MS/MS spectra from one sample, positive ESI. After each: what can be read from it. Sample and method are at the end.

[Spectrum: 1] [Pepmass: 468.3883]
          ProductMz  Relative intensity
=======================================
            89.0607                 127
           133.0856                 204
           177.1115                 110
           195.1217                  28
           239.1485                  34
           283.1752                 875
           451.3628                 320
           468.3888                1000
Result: Tentatively Hexaethylene glycol monododecyl ether, CCCCCCCCCCCCOCCOCCOCCOCCOCCOCCO or a related isomer (C24H50O7, [M+NH4]+). Class: Organooxygen compounds. Confidence 0.51. RT = 1.6 min.
Ranked candidates for C24H50O7 [M+NH4]+: Hexaethylene glycol monododecyl ether, CCCCCCCCCCCCOCCOCCOCCOCCOCCOCCO, p=0.27; CCCCCCCCCCC(C)OCCOCCOCCOCCOCCOCCO (in silico), p=0.04; CCCCCCCC(CCCC)OCCOCCOCCOCCOCCOCCO, p=0.03; none of these, p=0.66
Peak assignments: 283.1752 C12H27O7+ (loss of C12H27N); 451.3628 C24H51O7+ (loss of NH3); 468.3888 C24H54NO7+ precursor

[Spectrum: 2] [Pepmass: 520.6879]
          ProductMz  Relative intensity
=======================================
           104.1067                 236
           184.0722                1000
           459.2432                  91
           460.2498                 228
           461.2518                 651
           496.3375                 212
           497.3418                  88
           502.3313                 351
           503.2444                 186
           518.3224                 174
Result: By mass alone: 104.1067 C5H14NO+. Possible markers: 104.1067 (choline). RT = 1.7 min

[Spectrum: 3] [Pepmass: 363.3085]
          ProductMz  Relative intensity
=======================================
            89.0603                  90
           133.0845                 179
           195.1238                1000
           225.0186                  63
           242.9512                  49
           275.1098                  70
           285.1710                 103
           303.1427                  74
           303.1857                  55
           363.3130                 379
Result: Tentatively 3,6,9,12-Tetraoxatetracosan-1-ol, CCCCCCCCCCCCOCCOCCOCCOCCO or a related isomer (C20H42O5, [M+H]+). Class: Organooxygen compounds. This scan alone may not settle the call. Confidence 0.67. RT = 1.7 min.
Ranked candidates for C20H42O5 [M+H]+: 3,6,9,12-Tetraoxatetracosan-1-ol, CCCCCCCCCCCCOCCOCCOCCOCCO, p=0.36; none of these, p=0.64
Peak assignments: 195.1238 C8H19O5+ (loss of C12H24); 363.3130 C20H43O5+ precursor

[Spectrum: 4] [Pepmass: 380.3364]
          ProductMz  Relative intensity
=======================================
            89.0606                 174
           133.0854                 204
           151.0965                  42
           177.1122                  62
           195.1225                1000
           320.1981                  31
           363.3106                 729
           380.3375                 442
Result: [M+NH4]+ of C20H42O5; probably 3,6,9,12-Tetraoxatetracosan-1-ol, CCCCCCCCCCCCOCCOCCOCCOCCO or a near isomer. Class: Organooxygen compounds. Confidence 0.79. RT = 1.7 min.
Ranked candidates for C20H42O5 [M+NH4]+: 3,6,9,12-Tetraoxatetracosan-1-ol, CCCCCCCCCCCCOCCOCCOCCOCCO, p=0.79; 2-[2-[2-[2-(3-methylundecoxy)ethoxy]ethoxy]ethoxy]ethanol, CCCCCCCCC(C)CCOCCOCCOCCOCCO, p=0.04; none of these, p=0.17
Peak assignments: 151.0965 C6H15O4+; 195.1225 C8H19O5+ (loss of C12H27N); 363.3106 C20H43O5+ (loss of NH3); 380.3375 C20H46NO5+ precursor

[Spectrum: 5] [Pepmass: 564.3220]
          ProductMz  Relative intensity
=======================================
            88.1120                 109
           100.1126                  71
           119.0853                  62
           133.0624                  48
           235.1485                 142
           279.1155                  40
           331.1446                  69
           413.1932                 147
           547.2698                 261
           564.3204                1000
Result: By mass alone: 119.0853 C9H11+, 100.1126 C6H14N+, 88.1120 C5H14N+. RT = 1.8 min

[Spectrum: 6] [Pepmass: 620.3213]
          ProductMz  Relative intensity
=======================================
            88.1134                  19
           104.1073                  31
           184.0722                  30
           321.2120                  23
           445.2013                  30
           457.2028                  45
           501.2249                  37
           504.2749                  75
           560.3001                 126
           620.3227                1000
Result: Precursor loses C2H4O2 to 560.3001. By mass alone: 104.1073 C5H14NO+. Possible markers: 104.1073 (choline). RT = 1.8 min

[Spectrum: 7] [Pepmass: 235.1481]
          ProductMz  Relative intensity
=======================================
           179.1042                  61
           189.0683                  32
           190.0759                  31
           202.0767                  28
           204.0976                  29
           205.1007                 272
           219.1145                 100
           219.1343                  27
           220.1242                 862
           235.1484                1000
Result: Ion formula probably C18H19+. Confidence 0.70. RT = 1.9 min.
Peak assignments: 205.1007 C16H13+ (loss of C2H6); 220.1242 C17H16+•; 235.1484 C18H19+ precursor

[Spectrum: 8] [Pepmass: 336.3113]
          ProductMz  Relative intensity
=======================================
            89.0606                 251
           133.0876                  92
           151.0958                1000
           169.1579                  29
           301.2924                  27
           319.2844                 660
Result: Precursor loses NH3 to 319.2844. By mass alone: 89.0606 C4H9O2+. Possible markers: 89.0606 (polyethylene glycol unit). RT = 1.9 min

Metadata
Species: Rattus norvegicus
Study design: Plasma metabolomics of rats selected for high or low response to training (HRT, LRT) or high or low intrinsic running capacity (HCR, LCR). Aged rats were trained or left untrained, and young, mature and old animals were compared.
This injection: treatment: untrained control; time: 14 week of age; material: plasma; strain: high capacity runner (HCR); method: RP LC-QTOF; sex: Male
Dataset: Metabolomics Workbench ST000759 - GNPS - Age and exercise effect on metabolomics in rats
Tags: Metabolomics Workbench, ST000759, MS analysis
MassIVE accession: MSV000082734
